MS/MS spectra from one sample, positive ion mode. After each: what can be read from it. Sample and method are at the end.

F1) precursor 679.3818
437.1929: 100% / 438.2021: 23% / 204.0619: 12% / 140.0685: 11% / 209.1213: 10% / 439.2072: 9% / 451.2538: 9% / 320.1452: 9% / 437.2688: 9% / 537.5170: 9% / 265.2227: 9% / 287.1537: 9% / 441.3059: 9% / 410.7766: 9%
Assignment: Best ion formula, uncertain: C38H56NaO9+. Class: Steroids and steroid derivatives. tR 378 s.
Assigned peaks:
  m/z 441.3059 C21H45O9+
  m/z 437.2688 C28H37O4+

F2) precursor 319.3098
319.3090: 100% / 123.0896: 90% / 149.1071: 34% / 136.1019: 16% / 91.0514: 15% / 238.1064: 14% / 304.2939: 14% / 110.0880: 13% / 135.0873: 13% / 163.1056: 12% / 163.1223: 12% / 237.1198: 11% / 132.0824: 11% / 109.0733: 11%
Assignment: Small ions: 163.1223 C10H15N2+, 149.1071 C9H13N2+. No formula scored well. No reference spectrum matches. tR 644 s.

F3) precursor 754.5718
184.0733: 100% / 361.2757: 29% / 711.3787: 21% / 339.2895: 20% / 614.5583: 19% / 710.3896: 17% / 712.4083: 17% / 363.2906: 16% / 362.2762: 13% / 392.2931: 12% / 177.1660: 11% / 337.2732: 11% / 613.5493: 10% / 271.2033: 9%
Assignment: Best ion formula, uncertain: C43H81NO7P+. tR 732 s.
Assigned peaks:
  m/z 363.2906 C23H39O3+
  m/z 339.2895 C21H39O3+
  m/z 337.2732 C21H37O3+

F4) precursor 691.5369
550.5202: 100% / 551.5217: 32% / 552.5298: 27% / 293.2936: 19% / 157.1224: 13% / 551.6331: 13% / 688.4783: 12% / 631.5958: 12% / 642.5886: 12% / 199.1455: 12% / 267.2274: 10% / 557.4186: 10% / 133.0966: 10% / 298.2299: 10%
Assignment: Mass differences fit C2H8NO4P to 550.5202. Small ions: 133.0966 C5H13N2O2+. No formula scored well. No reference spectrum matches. tR 650 s.

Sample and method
Source given for the study: Pseudomonas aeruginosa group
Instrument: maXis
Study design: Sputum samples from people with cystic fibrosis, healthy controls and a control group were grown in artificial media mimicking the CF lung at different pH values. The design tests how medium pH affects the metabolome of the resulting cultures. Raw sputum samples are also included.
Sample metadata: material: sputum culture in artificial CF medium; health: cystic fibrosis; setting: pH 6.5
Study: WinCF pH Experiments
